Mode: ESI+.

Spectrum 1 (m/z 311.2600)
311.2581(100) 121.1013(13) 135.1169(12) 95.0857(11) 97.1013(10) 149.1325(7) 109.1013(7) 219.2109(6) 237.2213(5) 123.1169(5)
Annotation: The ion is C19H35O3+. (p = 1.00). tR 2707 s.
Assigned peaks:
- 311.2581 C19H35O3+ precursor
- 237.2213 C16H29O+ (C3H6O2 lost)
- 219.2109 C16H27+ (C3H8O3 lost)
- 149.1325 C11H17+
- 135.1169 C10H15+
- 123.1169 C9H15+
- 121.1013 C9H13+
- 109.1013 C8H13+
- 97.1013 C7H13+
- 95.0857 C7H11+

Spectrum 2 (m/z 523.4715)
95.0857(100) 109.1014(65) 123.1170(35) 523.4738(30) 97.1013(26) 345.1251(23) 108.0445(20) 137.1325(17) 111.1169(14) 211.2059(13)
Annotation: Ion formula probably C33H63O4+. tR 2708 s.
Assigned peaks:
- 523.4738 C33H63O4+ precursor
- 211.2059 C14H27O+
- 137.1325 C10H17+
- 123.1170 C9H15+
- 111.1169 C8H15+
- 109.1014 C8H13+
- 97.1013 C7H13+
- 95.0857 C7H11+

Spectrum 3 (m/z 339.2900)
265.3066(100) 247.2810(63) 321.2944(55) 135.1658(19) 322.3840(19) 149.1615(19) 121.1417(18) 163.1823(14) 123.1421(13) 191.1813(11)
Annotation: The ion is C21H39O3+. This scan alone may not settle the call. tR 2713 s.

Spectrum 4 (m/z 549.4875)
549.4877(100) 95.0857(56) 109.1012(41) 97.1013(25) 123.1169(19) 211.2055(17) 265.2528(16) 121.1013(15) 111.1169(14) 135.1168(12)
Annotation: Ion C35H65O4+, likely [M+H-H2O]+ of C35H66O5; structure open. Class: Glycerolipids. (p = 0.90). tR 2733 s.
Assigned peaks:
- 549.4877 C35H65O4+ precursor
- 265.2528 C18H33O+
- 211.2055 C14H27O+
- 135.1168 C10H15+
- 123.1169 C9H15+
- 121.1013 C9H13+
- 111.1169 C8H15+
- 109.1012 C8H13+
- 97.1013 C7H13+
- 95.0857 C7H11+

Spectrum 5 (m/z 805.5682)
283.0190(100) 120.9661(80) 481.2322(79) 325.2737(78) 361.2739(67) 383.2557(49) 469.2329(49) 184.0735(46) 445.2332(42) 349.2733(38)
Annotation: No confident formula. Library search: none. tR 2738 s.

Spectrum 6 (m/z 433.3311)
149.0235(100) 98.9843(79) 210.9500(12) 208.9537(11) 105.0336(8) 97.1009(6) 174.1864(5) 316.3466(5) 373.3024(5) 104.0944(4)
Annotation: Ion formula probably C27H45O4+. tR 2741 s.

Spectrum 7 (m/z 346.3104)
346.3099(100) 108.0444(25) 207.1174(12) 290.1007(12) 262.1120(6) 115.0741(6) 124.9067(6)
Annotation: Ion formula probably C23H40NO+. tR 2743 s.

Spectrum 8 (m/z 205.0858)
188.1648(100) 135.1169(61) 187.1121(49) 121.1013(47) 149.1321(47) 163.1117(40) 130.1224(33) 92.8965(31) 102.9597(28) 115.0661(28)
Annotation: No confident formula. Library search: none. tR 2745 s.

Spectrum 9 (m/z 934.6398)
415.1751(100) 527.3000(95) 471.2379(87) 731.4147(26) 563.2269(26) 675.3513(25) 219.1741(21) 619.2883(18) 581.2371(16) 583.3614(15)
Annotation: Tentatively CC(C)(C)c1cc(CCC(=O)OCC(CO)(COC(=O)CCc2cc(C(C)(C)C)c(O)c(C(C)(C)C)c2)COC(=O)CCc2cc(C(C)(C)C)c(O)c(C(C)(C)C)c2)cc(C(C)(C)C)c1O (C56H84O10, [M+NH4]+). (p = 0.69). tR 2750 s.
Ranked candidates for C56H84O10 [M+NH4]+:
- CC(C)(C)c1cc(CCC(=O)OCC(CO)(COC(=O)CCc2cc(C(C)(C)C)c(O)c(C(C)(C)C)c2)COC(=O)CCc2cc(C(C)(C)C)c(O)c(C(C)(C)C)c2)cc(C(C)(C)C)c1O: 0.69
- something else: 0.31
Assigned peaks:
- 583.3614 C35H51O7+
- 581.2371 C32H37O10+
- 527.3000 C31H43O7+
- 471.2379 C27H35O7+
- 415.1751 C23H27O7+
- 219.1741 C15H23O+

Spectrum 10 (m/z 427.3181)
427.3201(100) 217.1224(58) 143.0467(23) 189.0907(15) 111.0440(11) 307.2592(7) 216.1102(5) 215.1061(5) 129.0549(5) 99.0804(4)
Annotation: Ion formula probably C26H44NaO3+. (p = 0.57). tR 2753 s.
Ranked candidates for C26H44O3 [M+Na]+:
- 1-(4-hydroxyphenyl)ethyl octadecanoate, CCCCCCCCCCCCCCCCCC(=O)OC(C)c1ccc(O)cc1: 0.24
- something else: 0.76
Assigned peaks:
- 427.3201 C26H44NaO3+ precursor
- 217.1224 C14H17O2+
- 189.0907 C12H13O2+
- 143.0467 C8H8NaO+
- 129.0549 C6H9O3+
- 111.0440 C6H7O2+
- 99.0804 C6H11O+

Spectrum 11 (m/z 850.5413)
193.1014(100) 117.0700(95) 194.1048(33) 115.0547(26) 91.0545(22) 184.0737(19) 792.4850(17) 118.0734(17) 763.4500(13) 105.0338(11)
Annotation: Fragments with one fitting formula: 117.0700 C9H9+, 115.0547 C9H7+, 91.0545 C7H7+. No confident formula. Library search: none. tR 2754 s.

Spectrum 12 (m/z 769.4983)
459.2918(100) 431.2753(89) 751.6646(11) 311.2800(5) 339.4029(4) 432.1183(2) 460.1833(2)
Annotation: Ion formula probably C40H75NaO10P+. Another ion of the same compound would help confirm this. tR 2758 s.

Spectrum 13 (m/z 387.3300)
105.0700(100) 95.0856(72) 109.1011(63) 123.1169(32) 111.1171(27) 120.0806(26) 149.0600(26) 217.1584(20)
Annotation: Fragments with one fitting formula: 123.1169 C9H15+, 120.0806 C8H10N+, 111.1171 C8H15+, 109.1011 C8H13+, 105.0700 C8H9+, 95.0856 C7H11+. Ranked ion formulas (unconfirmed): C23H47O2S+ 0.34. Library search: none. tR 2764 s.

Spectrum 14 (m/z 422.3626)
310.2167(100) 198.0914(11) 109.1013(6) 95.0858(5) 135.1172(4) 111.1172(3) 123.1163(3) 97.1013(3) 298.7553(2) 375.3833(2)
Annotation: Ion formula probably C26H48NO3+. This scan alone may not settle the call. Some main peaks are unassigned, so the spectrum may be mixed. tR 2765 s.

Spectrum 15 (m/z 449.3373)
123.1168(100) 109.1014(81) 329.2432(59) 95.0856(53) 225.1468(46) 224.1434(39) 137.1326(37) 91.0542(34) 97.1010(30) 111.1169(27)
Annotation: Ion formula probably C26H45N2O4+. This scan alone may not settle the call. (p = 0.80). tR 2771 s.
Assigned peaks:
- 329.2432 C17H33N2O4+
- 224.1434 C16H18N+
- 137.1326 C10H17+
- 123.1168 C9H15+
- 111.1169 C8H15+
- 109.1014 C8H13+
- 97.1010 C7H13+
- 95.0856 C7H11+
- 91.0542 C7H7+

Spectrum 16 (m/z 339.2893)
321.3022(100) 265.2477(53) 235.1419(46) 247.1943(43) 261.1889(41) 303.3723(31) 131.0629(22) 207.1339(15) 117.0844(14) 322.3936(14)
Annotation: The ion is C21H39O3+. This scan alone may not settle the call. Some main peaks are unassigned, so the spectrum may be mixed. tR 2775 s.

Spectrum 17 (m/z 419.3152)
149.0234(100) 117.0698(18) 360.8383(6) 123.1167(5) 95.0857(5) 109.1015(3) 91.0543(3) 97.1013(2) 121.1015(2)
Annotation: Ion C26H43O4+, likely [M+H]+ of C26H42O4; structure open. Class: Benzene and substituted derivatives. (p = 0.78). tR 2780 s.
Assigned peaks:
- 149.0234 C8H5O3+
- 123.1167 C9H15+
- 117.0698 C9H9+
- 95.0857 C7H11+

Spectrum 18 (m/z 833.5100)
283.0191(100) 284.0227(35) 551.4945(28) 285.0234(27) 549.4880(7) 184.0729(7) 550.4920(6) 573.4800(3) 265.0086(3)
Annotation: Ion formula probably C41H79NaO13P+. Class: Glycerophospholipids. (p = 0.54). tR 2783 s.
Assigned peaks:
- 283.0191 C6H13NaO9P+

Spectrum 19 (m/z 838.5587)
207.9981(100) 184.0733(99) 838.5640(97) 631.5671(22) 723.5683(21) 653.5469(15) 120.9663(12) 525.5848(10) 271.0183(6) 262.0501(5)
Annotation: A weak lead: PS 40:5, C46H80NO10P, [M+H]+. This scan alone may not settle the call. (p = 0.59). tR 2784 s.
Assigned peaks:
- 838.5640 C46H81NO10P+ precursor
- 723.5683 C43H80O6P+
- 631.5671 C41H75O4+
- 184.0733 C5H15NO4P+

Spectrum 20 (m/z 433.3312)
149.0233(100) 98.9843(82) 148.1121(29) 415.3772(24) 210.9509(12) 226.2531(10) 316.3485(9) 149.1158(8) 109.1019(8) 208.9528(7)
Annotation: Ion formula probably C27H45O4+. Some main peaks are unassigned, so the spectrum may be mixed. tR 2802 s.

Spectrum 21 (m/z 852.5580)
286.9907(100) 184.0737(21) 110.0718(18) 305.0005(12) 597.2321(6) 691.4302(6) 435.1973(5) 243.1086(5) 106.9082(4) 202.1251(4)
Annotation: Ion formula probably C43H83NO13P+. Another ion of the same compound would help confirm this. tR 2804 s.

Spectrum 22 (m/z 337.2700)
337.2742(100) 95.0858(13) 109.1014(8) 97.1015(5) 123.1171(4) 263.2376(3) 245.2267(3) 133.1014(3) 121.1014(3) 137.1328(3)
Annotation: Fragments with one fitting formula: 137.1328 C10H17+, 133.1014 C10H13+, 123.1171 C9H15+, 121.1014 C9H13+, 109.1014 C8H13+, 97.1015 C7H13+, 95.0858 C7H11+. No confident formula. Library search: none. tR 2823 s.

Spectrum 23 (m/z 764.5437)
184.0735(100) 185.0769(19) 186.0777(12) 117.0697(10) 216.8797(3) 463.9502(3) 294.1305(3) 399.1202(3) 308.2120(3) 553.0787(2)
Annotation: Ion formula probably C40H79NO10P+. This scan alone may not settle the call. (p = 0.70). tR 2827 s.
Assigned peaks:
- 184.0735 C5H15NO4P+
- 117.0697 C9H9+

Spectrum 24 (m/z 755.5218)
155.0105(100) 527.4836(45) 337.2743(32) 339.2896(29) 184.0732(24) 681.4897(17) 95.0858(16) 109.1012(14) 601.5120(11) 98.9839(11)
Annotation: Ion formula probably C42H76O9P+. tR 2830 s.
Assigned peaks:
- 681.4897 C39H70O7P+ (C3H6O2 lost)
- 527.4836 C36H63O2+
- 339.2896 C21H39O3+
- 337.2743 C21H37O3+
- 184.0732 C9H12O4+•
- 155.0105 C3H8O5P+
- 109.1012 C8H13+
- 98.9839 H4O4P+
- 95.0858 C7H11+

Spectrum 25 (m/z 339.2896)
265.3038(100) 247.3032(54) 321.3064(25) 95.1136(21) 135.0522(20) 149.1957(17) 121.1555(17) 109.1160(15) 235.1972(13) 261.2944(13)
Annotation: The ion is C21H39O3+. This scan alone may not settle the call. Some main peaks are unassigned, so the spectrum may be mixed. tR 2834 s.

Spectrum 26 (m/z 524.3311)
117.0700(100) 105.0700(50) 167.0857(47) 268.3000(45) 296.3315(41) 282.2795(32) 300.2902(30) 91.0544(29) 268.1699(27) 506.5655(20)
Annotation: Fragments with one fitting formula: 117.0700 C9H9+, 105.0700 C8H9+, 91.0544 C7H7+. No confident formula. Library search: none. tR 2842 s.

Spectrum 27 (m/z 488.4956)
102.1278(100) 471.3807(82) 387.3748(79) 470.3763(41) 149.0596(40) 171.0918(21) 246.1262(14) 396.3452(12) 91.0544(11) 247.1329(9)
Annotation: Fragments with one fitting formula: 171.0918 C11H11N2+, 102.1278 C6H16N+, 91.0544 C7H7+. No confident formula. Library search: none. tR 2852 s.

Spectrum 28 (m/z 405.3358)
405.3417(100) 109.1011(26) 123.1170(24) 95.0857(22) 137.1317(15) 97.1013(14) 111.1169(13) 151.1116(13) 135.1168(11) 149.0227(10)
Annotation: Ranked ion formulas (unconfirmed): C26H45O3+ 0.68. If C26H45O3+: main product ions: 151.1116 C10H15O+, 137.1317 C10H17+, 135.1168 C10H15+, 123.1170 C9H15+, 111.1169 C8H15+, 109.1011 C8H13+, 97.1013 C7H13+, 95.0857 C7H11+. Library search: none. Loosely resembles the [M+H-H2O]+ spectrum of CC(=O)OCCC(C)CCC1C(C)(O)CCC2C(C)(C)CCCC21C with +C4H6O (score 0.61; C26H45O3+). tR 2865 s.

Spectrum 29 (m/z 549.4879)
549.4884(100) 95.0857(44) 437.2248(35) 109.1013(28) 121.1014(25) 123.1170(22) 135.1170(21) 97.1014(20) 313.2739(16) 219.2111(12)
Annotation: Ion C35H65O4+, likely [M+H-H2O]+ of C35H66O5; structure open. This scan alone may not settle the call. (p = 0.80). tR 2869 s.
Assigned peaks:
- 549.4884 C35H65O4+ precursor
- 313.2739 C19H37O3+
- 219.2111 C16H27+
- 135.1170 C10H15+
- 123.1170 C9H15+
- 121.1014 C9H13+
- 109.1013 C8H13+
- 97.1014 C7H13+
- 95.0857 C7H11+

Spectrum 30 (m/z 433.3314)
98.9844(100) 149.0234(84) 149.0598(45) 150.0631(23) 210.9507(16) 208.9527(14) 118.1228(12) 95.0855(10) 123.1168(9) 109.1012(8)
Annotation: Ion formula probably C27H45O4+. tR 2870 s.

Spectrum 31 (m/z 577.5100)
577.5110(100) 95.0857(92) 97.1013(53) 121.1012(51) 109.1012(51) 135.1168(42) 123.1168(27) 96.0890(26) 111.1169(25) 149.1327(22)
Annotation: Fragments with one fitting formula: 149.1327 C11H17+, 135.1168 C10H15+, 123.1168 C9H15+, 121.1012 C9H13+, 111.1169 C8H15+, 109.1012 C8H13+, 97.1013 C7H13+, 95.0857 C7H11+. Ranked ion formulas (unconfirmed): C37H70O2P+ 0.81. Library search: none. tR 2882 s.

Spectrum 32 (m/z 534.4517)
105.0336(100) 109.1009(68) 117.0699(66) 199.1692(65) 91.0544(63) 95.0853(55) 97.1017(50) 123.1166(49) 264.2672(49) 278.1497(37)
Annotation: Ion formula probably C33H60NO4+. (p = 0.86). tR 2883 s.
Assigned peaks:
- 199.1692 C12H23O2+
- 123.1166 C9H15+
- 117.0699 C9H9+
- 109.1009 C8H13+
- 105.0336 C7H5O+
- 97.1017 C7H13+
- 95.0853 C7H11+
- 91.0544 C7H7+

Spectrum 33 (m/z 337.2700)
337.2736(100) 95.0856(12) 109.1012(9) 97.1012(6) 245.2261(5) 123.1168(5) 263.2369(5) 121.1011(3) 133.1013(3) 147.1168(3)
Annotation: Fragments with one fitting formula: 133.1013 C10H13+, 123.1168 C9H15+, 121.1011 C9H13+, 109.1012 C8H13+, 97.1012 C7H13+, 95.0856 C7H11+. No confident formula. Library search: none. tR 2885 s.

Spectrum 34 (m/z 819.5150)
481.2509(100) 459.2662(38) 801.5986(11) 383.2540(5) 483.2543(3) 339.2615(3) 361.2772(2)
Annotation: Ion formula probably C44H77NaO10P+. This scan alone may not settle the call. tR 2891 s.

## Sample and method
Sample origin: Homo sapiens
Acquired on: LTQ Orbitrap Velos
This injection: material: primary human airway epithelial cells; time: 36 h; treatment: mock infection; extract: MPLEx chloroform/methanol, lipid phase; method: lipidomics, positive mode, LC-MS/MS, LTQ Orbitrap Velos
Study: Primary human airway epithelial cells lipidome response to an icMERS coronavirus
Repository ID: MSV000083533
